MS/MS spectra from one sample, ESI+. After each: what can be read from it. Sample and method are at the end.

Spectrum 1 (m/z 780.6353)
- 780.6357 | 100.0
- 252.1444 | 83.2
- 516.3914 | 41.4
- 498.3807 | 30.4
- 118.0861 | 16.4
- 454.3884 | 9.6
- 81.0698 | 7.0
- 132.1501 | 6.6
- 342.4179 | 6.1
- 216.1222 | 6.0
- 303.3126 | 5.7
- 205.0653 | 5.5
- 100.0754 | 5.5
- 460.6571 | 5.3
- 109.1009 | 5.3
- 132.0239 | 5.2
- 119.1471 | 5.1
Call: Ion formula probably C46H86NO8+. Estimated probability 0.62. RT 775 s.
Peaks:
  780.6357 = C46H86NO8+ precursor
  516.3914 = C28H54NO7+
  498.3807 = C28H52NO6+
  454.3884 = C27H52NO4+
  252.1444 = C10H22NO6+
  216.1222 = C10H18NO4+
  205.0653 = C15H9O+
  118.0861 = C5H12NO2+
  109.1009 = C8H13+
  100.0754 = C5H10NO+
  81.0698 = C6H9+

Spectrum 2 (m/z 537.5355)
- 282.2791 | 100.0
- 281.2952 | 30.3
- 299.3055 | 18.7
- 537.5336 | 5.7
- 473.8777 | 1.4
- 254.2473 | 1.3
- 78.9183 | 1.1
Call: [M+H]+ of C34H68N2O2; probably N-[2-(hexadecanoylamino)ethyl]hexadecanamide, CCCCCCCCCCCCCCCC(=O)NCCNC(=O)CCCCCCCCCCCCCCC or a near isomer. Likely class: Fatty Acyls. Estimated probability 0.73. RT 783 s.
Candidates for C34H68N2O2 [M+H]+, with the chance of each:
  N-[2-(hexadecanoylamino)ethyl]hexadecanamide, CCCCCCCCCCCCCCCC(=O)NCCNC(=O)CCCCCCCCCCCCCCC: 73%
  2-hexyl-N-[2-(2-hexyldecanoylamino)ethyl]decanamide, CCCCCCCCC(CCCCCC)C(=O)NCCNC(=O)C(CCCCCC)CCCCCCCC: 4%
  not listed: 23%
Peaks:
  537.5336 = C34H69N2O2+ precursor
  299.3055 = C18H39N2O+
  282.2791 = C18H36NO+
  281.2952 = C18H37N2+

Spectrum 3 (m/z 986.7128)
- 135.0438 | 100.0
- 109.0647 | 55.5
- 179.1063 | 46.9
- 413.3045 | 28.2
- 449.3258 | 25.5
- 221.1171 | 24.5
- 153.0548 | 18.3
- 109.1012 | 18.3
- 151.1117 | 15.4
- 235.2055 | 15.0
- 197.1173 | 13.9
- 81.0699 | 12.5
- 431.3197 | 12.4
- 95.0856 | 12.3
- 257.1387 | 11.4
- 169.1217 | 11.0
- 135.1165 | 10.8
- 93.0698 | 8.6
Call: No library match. Formula: undetermined. By mass alone: 153.0548 C8H9O3+, 151.1117 C10H15O+, 135.1165 C10H15+, 109.1012 C8H13+, 109.0647 C7H9O+, 95.0856 C7H11+, 93.0698 C7H9+, 81.0699 C6H9+. RT 789 s.

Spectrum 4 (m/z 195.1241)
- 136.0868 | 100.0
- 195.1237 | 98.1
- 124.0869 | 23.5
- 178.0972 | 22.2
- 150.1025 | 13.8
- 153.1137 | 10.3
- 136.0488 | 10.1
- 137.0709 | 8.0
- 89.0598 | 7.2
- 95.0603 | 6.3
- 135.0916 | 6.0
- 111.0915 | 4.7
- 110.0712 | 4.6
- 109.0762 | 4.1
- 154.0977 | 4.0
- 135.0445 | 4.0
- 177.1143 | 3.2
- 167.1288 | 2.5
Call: Ion formula probably C9H15N4O+. This spectrum alone may not be enough to confirm it. Estimated probability 0.81. RT 824 s.
Peaks:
  195.1237 = C9H15N4O+ precursor
  178.0972 = C9H12N3O+ (NH3 lost)
  154.0977 = C7H12N3O+ (C2H3N lost)
  153.1137 = C7H13N4+ (C2H2O lost)
  150.1025 = C8H12N3+ (CH3NO lost)
  137.0709 = C7H9N2O+ (C2H6N2 lost)
  136.0868 = C7H10N3+ (C2H5NO lost)
  135.0916 = C8H11N2+ (CH4N2O lost)
  124.0869 = C6H10N3+ (C3H5NO lost)
  111.0915 = C6H11N2+ (C3H4N2O lost)
  110.0712 = C5H8N3+ (C4H7NO lost)
  109.0762 = C6H9N2+ (C3H6N2O lost)
  95.0603 = C5H7N2+ (C4H8N2O lost)

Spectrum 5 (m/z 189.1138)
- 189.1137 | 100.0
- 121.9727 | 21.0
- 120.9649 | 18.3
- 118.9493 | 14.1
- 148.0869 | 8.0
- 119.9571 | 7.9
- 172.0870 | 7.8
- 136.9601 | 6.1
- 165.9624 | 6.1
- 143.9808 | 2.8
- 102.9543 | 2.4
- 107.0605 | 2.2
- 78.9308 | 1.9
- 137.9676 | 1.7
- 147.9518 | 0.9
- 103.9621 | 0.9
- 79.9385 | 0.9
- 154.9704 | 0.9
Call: Likely inorganic or metal-containing ion. Estimated probability 0.80. RT 824 s.

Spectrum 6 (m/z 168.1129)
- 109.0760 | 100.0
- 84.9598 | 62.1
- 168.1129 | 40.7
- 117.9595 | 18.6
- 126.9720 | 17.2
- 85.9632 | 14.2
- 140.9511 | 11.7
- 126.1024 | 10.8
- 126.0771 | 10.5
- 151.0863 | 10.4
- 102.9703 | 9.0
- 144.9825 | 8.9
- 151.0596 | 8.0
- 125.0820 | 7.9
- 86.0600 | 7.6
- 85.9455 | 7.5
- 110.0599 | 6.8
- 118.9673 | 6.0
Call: Ion formula probably C8H14N3O+. RT 825 s.

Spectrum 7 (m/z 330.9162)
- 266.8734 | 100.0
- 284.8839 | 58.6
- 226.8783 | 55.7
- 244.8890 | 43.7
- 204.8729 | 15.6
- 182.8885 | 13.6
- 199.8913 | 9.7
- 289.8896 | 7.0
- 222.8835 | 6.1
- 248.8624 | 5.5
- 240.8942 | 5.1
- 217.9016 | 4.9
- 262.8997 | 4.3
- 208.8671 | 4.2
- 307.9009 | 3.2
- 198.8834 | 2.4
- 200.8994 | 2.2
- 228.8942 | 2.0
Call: Likely inorganic or metal-containing ion. Estimated probability 0.80. RT 826 s.

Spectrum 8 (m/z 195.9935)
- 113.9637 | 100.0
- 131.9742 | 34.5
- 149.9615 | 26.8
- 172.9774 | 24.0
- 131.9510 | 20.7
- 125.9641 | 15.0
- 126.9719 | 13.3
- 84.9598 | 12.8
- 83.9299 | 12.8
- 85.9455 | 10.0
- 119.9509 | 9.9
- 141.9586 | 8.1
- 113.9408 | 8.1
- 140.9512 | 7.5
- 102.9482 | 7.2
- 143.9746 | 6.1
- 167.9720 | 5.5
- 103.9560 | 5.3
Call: Likely inorganic or metal-containing ion. Estimated probability 0.80. RT 827 s.

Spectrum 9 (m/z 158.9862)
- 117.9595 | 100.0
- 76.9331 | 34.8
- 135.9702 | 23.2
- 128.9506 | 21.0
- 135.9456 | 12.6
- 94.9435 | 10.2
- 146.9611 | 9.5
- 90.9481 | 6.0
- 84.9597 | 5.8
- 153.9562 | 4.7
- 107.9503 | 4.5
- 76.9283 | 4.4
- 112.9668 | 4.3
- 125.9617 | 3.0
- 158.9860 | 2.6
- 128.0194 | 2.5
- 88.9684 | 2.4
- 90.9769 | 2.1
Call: Likely inorganic or metal-containing ion. Estimated probability 0.80. RT 828 s.

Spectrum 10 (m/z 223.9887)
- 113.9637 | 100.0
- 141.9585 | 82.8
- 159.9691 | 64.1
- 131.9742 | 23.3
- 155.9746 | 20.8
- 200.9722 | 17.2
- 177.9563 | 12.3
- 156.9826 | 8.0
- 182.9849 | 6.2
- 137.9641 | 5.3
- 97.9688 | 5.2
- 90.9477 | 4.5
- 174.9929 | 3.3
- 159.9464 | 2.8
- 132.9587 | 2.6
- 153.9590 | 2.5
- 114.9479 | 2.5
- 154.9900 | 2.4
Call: Likely inorganic or metal-containing ion. Estimated probability 0.80. RT 828 s.

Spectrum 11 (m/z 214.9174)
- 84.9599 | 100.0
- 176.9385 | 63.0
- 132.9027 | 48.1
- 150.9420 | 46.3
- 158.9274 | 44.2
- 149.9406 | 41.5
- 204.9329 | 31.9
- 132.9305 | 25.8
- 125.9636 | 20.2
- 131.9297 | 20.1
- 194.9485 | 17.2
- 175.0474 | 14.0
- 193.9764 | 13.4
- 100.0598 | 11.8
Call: Likely inorganic or metal-containing ion. Estimated probability 0.80. RT 828 s.

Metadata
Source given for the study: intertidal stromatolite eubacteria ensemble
MS platform: Q Exactive
Preparation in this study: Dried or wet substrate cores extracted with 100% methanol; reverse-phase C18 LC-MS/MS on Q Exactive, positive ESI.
Sample: method: C18 reverse phase, positive ESI, Q Exactive; extract: methanol (100%); material: stromatolite substrate core; core depth: top
Title: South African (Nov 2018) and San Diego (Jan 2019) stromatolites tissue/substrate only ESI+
